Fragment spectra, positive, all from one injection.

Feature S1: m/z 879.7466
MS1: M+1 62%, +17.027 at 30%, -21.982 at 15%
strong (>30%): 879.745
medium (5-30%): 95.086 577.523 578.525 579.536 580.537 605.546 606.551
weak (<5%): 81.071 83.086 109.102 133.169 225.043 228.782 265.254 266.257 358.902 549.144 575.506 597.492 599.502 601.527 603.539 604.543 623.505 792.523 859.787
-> Composition C55H100NaO6+; not identified further. This scan alone may not settle the call. RT 23.1 min. CE 25.

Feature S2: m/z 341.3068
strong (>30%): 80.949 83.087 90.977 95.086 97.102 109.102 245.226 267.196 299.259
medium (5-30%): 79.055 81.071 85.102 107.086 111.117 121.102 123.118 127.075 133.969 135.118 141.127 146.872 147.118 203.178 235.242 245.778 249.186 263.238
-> Fragments with one fitting formula: 135.118 C10H15+, 123.118 C9H15+, 121.102 C9H13+, 111.117 C8H15+, 109.102 C8H13+, 107.086 C8H11+, 97.102 C7H13+, 95.086 C7H11+, 85.102 C6H13+, 83.087 C6H11+, 81.071 C6H9+, 79.055 C6H7+. The spectrum may be mixed. RT 23.1 min. CE 25.

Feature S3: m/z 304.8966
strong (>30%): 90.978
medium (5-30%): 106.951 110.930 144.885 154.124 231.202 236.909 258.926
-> Likely inorganic or metal-containing ion. This scan alone may not settle the call. (p = 0.78). RT 23.1 min. CE 25.

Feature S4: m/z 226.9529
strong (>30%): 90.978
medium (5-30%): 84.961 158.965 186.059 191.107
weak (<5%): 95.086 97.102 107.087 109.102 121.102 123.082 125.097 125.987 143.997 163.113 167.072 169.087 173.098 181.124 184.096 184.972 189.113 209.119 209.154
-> Probably not a sample metabolite as such: salt cluster ion, C3HO4F3Na3+. (p = 0.97) The spectrum may be mixed. RT 23.1 min. CE 25.

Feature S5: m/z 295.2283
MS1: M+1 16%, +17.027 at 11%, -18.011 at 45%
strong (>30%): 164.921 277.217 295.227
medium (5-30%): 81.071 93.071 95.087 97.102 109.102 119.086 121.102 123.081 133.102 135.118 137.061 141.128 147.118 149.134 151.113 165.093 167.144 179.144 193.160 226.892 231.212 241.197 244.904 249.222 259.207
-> Precursor loses 2 H2O to 259.207, CH2O2 + H2O to 231.212. Fragments with one fitting formula: 151.113 C10H15O+, 149.134 C11H17+, 147.118 C11H15+, 141.128 C9H17O+, 135.118 C10H15+, 133.102 C10H13+, 121.102 C9H13+, 119.086 C9H11+, 109.102 C8H13+, 97.102 C7H13+, 95.087 C7H11+, 93.071 C7H9+, 81.071 C6H9+. RT 23.1 min. CE 25.

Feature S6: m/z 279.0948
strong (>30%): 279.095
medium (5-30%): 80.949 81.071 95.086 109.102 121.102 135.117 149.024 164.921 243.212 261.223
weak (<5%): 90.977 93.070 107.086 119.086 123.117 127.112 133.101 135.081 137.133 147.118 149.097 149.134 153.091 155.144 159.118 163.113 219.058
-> Best ion formula, uncertain: C18H16OP+. This spectrum alone may not be enough to confirm it. The spectrum may be mixed. RT 23.1 min. CE 25.

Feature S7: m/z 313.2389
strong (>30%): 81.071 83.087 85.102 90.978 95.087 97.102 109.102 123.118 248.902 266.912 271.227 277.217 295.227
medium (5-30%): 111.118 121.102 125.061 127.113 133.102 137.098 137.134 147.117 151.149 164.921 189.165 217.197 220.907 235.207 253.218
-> Composition C18H33O4+; not identified further. This scan alone may not settle the call. (p = 0.96) The spectrum may be mixed. RT 23.1 min. CE 25.
Assigned peaks: 253.218 C16H29O2+ loss of C2H4O2 | 235.207 C16H27O+ loss of C2H6O3 | 217.197 C16H25+ loss of C2H8O4 | 151.149 C11H19+ loss of C7H14O4 | 147.117 C11H15+ loss of C7H18O4 | 137.134 C10H17+ loss of C8H16O4 | 137.098 C9H13O+ loss of C9H20O3 | 133.102 C10H13+ loss of C8H20O4 | 127.113 C8H15O+ loss of C10H18O3 | 125.061 C7H9O2+ loss of C11H24O2 | 123.118 C9H15+ loss of C9H18O4 | 121.102 C9H13+ loss of C9H20O4 | 111.118 C8H15+ | 109.102 C8H13+ | 97.102 C7H13+ | 95.087 C7H11+ | 85.102 C6H13+ | 83.087 C6H11+ | 81.071 C6H9+

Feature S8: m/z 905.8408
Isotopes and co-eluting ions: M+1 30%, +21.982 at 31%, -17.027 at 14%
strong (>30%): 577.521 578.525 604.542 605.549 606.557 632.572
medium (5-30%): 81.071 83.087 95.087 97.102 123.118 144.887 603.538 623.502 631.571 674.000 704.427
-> Composition C57H110NO6+; not identified further. What was isolated is the M+1 isotope of that ion. RT 23.1 min. CE 25.

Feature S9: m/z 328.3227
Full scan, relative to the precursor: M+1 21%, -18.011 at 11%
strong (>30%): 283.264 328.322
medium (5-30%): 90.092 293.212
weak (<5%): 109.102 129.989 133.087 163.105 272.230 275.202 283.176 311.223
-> Best ion formula, uncertain: C20H42NO2+. This spectrum alone may not be enough to confirm it. RT 23.1 min. CE 25.

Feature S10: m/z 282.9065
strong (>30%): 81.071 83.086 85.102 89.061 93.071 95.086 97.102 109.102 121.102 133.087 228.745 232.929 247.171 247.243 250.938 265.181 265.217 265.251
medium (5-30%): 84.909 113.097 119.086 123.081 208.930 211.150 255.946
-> Fragments with one fitting formula: 81.071 C6H9+. The spectrum may be mixed. RT 23.1 min. CE 25.

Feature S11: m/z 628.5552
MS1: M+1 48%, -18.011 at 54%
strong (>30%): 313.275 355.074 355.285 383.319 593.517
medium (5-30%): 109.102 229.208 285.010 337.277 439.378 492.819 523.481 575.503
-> Best ion formula, uncertain: C37H74NO6+. RT 23.2 min. CE 25.

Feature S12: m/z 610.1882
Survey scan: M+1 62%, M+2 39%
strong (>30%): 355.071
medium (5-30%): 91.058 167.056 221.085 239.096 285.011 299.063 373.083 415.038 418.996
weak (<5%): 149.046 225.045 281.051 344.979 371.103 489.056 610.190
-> Likely siloxane background ion. (p = 0.95). RT 23.2 min. CE 25.

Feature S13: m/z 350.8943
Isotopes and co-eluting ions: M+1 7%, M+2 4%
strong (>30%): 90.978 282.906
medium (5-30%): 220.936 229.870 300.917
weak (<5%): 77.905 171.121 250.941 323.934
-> Likely inorganic or metal-containing ion. (p = 0.80). RT 23.2 min. CE 25.

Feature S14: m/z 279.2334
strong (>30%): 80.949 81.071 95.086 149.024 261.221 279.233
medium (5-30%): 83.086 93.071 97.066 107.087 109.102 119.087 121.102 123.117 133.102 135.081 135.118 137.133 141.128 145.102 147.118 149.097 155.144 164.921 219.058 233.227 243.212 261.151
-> Composition C18H31O2+; not identified further. (p = 1.00) The spectrum may be mixed. RT 23.2 min. CE 25.
Assigned peaks: 279.233 C18H31O2+ precursor | 155.144 C10H19O+ loss of C8H12O | 149.097 C10H13O+ loss of C8H18O | 147.118 C11H15+ loss of C7H16O2 | 145.102 C11H13+ loss of C7H18O2 | 141.128 C9H17O+ loss of C9H14O | 137.133 C10H17+ loss of C8H14O2 | 135.118 C10H15+ loss of C8H16O2 | 135.081 C9H11O+ loss of C9H20O | 133.102 C10H13+ loss of C8H18O2 | 123.117 C9H15+ loss of C9H16O2 | 121.102 C9H13+ loss of C9H18O2 | 119.087 C9H11+ loss of C9H20O2 | 109.102 C8H13+ loss of C10H18O2 | 107.087 C8H11+ loss of C10H20O2 | 97.066 C6H9O+ loss of C12H22O | 95.086 C7H11+ loss of C11H20O2 | 93.071 C7H9+ loss of C11H22O2 | 83.086 C6H11+ loss of C12H20O2 | 81.071 C6H9+ loss of C12H22O2

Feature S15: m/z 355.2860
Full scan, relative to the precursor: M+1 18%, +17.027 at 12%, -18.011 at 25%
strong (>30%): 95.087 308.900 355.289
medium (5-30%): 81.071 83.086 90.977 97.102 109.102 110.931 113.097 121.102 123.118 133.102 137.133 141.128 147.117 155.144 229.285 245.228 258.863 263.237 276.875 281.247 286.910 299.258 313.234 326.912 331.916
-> Composition C21H39O4+; not identified further. May be an in-source fragment. (p = 0.99). RT 23.2 min. CE 25.
Assigned peaks: 355.289 C21H39O4+ precursor | 245.228 C18H29+ loss of C3H10O4 | 155.144 C10H19O+ | 147.117 C11H15+ | 141.128 C9H17O+ | 137.133 C10H17+ | 133.102 C10H13+ | 123.118 C9H15+ | 121.102 C9H13+ | 113.097 C7H13O+ | 109.102 C8H13+ | 97.102 C7H13+ | 95.087 C7H11+ | 83.086 C6H11+ | 81.071 C6H9+

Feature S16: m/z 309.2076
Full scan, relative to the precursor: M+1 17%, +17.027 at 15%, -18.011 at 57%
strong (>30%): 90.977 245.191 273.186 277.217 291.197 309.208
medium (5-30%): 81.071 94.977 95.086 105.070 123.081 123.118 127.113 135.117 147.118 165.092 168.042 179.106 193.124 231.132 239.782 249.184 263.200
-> Composition C18H29O4+; not identified further. RT 23.2 min. CE 25.

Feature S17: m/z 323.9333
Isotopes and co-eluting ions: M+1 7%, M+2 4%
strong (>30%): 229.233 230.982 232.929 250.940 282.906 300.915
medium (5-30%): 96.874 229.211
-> Likely inorganic or metal-containing ion. (p = 0.80). RT 23.2 min. CE 25.

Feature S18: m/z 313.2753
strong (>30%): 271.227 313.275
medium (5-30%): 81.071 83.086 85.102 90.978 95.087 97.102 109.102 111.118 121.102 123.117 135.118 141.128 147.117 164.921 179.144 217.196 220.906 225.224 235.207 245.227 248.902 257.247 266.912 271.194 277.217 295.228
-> Composition C19H37O3+; not identified further. May be an in-source fragment. (p = 0.99) The spectrum may be mixed. RT 23.2 min. CE 25.
Assigned peaks: 313.275 C19H37O3+ precursor | 225.224 C15H29O+ loss of C4H8O2 | 217.196 C16H25+ loss of C3H12O3 | 147.117 C11H15+ loss of C8H22O3 | 141.128 C9H17O+ loss of C10H20O2 | 135.118 C10H15+ loss of C9H22O3 | 123.117 C9H15+ loss of C10H22O3 | 121.102 C9H13+ loss of C10H24O3 | 111.118 C8H15+ | 109.102 C8H13+ | 97.102 C7H13+ | 95.087 C7H11+ | 85.102 C6H13+ | 83.086 C6H11+ | 81.071 C6H9+

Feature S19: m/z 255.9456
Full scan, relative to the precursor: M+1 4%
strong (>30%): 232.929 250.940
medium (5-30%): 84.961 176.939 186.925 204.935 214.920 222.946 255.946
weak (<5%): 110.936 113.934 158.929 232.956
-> Likely inorganic or metal-containing ion. (p = 0.80). RT 23.2 min. CE 25.

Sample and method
Acquired on: Thermo Q Exactive Plus Orbitrap
Study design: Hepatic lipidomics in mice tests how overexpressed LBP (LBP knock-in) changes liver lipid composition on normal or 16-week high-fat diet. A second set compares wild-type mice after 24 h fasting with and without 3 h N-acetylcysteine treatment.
Method: positive mode, reversed phase C18
Run type: pooled QC
Sample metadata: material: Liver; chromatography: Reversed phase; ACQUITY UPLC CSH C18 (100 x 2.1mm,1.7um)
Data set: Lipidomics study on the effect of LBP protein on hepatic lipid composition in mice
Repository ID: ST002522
